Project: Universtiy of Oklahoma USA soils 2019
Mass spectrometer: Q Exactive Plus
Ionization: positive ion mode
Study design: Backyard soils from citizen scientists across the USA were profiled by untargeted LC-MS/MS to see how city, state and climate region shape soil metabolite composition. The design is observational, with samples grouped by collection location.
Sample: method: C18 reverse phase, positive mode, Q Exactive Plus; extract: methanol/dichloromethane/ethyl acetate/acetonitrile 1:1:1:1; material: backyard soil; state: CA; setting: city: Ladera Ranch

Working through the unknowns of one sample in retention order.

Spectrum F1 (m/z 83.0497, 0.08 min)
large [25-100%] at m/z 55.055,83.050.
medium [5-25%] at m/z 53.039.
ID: Ion C5H7O+, likely [M+H-H2O]+ of C5H8O2; structure open. A better scan would help confirm this.
Structure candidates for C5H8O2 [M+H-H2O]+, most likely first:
3,3-Dimethylacrylic acid, CC(C)=CC(=O)O: 12%
Tiglic acid, CC=C(C)C(=O)O: 4%
not listed: 84%
Peak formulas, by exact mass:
m/z 53.039 C4H5+ (CH2O lost)
m/z 55.055 C4H7+ (CO lost)
m/z 83.050 C5H7O+ (precursor)

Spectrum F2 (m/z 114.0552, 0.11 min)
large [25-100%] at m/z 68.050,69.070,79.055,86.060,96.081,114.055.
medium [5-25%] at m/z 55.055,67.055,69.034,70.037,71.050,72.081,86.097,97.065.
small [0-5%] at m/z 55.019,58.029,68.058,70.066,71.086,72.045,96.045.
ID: Ion C5H8NO2+, likely [M+H]+ of C5H7NO2; structure open.

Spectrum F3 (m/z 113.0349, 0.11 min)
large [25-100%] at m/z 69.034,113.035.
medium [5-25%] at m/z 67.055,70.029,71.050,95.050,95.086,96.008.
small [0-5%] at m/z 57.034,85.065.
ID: [M+H]+ of C4H4N2O2; best candidate, uncertain: Uracil, O=c1cc[nH]c(=O)[nH]1.

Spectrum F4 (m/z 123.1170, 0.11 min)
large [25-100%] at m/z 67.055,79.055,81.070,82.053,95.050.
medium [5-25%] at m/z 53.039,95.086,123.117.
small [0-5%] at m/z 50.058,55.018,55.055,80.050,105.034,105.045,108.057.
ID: Ion formula C9H15+; adduct and structure open.
Peak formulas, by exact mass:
m/z 53.039 C4H5+ (C5H10 lost)
m/z 67.055 C5H7+ (C4H8 lost)
m/z 79.055 C6H7+ (C3H8 lost)
m/z 81.070 C6H9+ (C3H6 lost)
m/z 95.086 C7H11+ (C2H4 lost)
m/z 123.117 C9H15+ (precursor)

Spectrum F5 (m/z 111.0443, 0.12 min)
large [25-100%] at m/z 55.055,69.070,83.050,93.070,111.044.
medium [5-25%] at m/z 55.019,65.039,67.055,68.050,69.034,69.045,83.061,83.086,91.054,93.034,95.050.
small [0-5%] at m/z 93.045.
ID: Ion C6H7O2+, likely [M+H]+ of C6H6O2; structure open.
Structure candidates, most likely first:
Hydroquinone, Oc1ccc(O)cc1 as [M+H]+: 29%
6-hydroxyhex-4-ynoic acid, O=C(O)CCC#CCO as [M+H-H2O]+: 4%
not listed: 67%
Peak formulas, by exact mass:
m/z 55.019 C3H3O+ (C3H4O lost)
m/z 55.055 C4H7+ (C2O2 lost)
m/z 65.039 C5H5+ (CH2O2 lost)
m/z 67.055 C5H7+ (CO2 lost)
m/z 69.034 C4H5O+ (C2H2O lost)
m/z 83.050 C5H7O+ (CO lost)
m/z 93.034 C6H5O+ (H2O lost)
m/z 111.044 C6H7O2+ (precursor)

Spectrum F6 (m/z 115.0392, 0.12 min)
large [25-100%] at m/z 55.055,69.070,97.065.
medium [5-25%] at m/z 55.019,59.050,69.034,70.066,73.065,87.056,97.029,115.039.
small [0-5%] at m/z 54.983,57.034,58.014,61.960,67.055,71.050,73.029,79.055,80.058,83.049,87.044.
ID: Losses from the precursor: CH2O2 to 69.034. Small ions: 97.029 C5H5O2+, 69.034 C4H5O+, 59.050 C3H7O+, 55.055 C4H7+, 55.019 C3H3O+.

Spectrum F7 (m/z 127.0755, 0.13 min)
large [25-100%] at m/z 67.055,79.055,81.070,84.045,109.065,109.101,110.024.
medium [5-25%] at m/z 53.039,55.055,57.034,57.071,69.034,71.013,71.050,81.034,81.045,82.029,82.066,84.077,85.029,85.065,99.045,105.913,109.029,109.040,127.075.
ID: Ion C7H11O2+, likely [M+H]+ of C7H10O2; structure open.
Peak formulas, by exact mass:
m/z 53.039 C4H5+ (C3H6O2 lost)
m/z 55.055 C4H7+ (C3H4O2 lost)
m/z 57.034 C3H5O+ (C4H6O lost)
m/z 57.071 C4H9+ (C3H2O2 lost)
m/z 67.055 C5H7+ (C2H4O2 lost)
m/z 69.034 C4H5O+ (C3H6O lost)
m/z 71.013 C3H3O2+ (C4H8 lost)
m/z 71.050 C4H7O+ (C3H4O lost)
m/z 79.055 C6H7+ (CH4O2 lost)
m/z 81.034 C5H5O+ (C2H6O lost)
m/z 81.070 C6H9+ (CH2O2 lost)
m/z 85.029 C4H5O2+ (C3H6 lost)
m/z 85.065 C5H9O+ (C2H2O lost)
m/z 99.045 C5H7O2+ (C2H4 lost)
m/z 109.065 C7H9O+ (H2O lost)
m/z 127.075 C7H11O2+ (precursor)

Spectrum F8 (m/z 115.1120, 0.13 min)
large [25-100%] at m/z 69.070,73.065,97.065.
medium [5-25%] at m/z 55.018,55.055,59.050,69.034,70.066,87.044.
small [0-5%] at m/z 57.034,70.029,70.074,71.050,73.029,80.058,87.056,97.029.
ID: Losses from the precursor: C3H6 to 73.065, C2H6O to 69.070, C4H8 to 59.050. Small ions: 73.065 C4H9O+, 70.066 C4H8N+, 69.070 C5H9+, 59.050 C3H7O+, 55.055 C4H7+.

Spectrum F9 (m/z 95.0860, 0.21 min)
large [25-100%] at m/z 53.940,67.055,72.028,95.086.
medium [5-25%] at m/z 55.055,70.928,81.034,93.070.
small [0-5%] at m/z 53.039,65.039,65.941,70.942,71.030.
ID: Best ion formula, uncertain: C7H11+.

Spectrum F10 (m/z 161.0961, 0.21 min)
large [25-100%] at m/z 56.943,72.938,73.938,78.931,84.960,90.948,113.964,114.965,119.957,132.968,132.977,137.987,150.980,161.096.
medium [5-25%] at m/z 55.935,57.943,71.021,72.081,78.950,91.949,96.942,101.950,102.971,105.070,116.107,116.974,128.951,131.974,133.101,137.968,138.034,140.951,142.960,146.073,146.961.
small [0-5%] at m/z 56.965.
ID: Reads as inorganic or metal-containing ion.

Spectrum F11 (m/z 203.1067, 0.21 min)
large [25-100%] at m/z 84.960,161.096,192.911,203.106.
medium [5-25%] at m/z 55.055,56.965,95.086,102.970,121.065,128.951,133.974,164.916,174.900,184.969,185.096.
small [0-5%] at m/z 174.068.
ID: Best ion formula, uncertain: C13H15O2+. A better scan would help confirm this. Much of the strong signal is not assigned to this ion.

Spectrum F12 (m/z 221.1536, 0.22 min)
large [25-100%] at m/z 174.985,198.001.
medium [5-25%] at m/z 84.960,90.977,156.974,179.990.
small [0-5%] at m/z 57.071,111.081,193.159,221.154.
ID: Ion formula C14H21O2+; adduct and structure open. A better scan would help confirm this. Much of the strong signal is not assigned to this ion.

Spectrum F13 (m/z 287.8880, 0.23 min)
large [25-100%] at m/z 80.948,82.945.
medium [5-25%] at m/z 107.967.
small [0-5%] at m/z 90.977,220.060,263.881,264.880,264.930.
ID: Reads as inorganic or metal-containing ion.

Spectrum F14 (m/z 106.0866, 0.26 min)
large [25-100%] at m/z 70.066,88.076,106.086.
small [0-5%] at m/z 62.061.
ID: Likely Diethanolamine, OCCNCCO (C4H11NO2, [M+H]+).
Structure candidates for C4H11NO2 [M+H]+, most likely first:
Diethanolamine, OCCNCCO: 87%
not listed: 13%
Peak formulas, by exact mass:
m/z 70.066 C4H8N+ (2 H2O lost)
m/z 88.076 C4H10NO+ (H2O lost)
m/z 106.086 C4H12NO2+ (precursor)

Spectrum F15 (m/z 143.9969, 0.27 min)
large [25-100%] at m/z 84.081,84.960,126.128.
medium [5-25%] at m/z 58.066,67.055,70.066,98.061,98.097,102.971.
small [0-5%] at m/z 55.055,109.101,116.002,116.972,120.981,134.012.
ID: Reads as calcium adduct ion (CaC4H5N2Na+). A better scan would help confirm this.
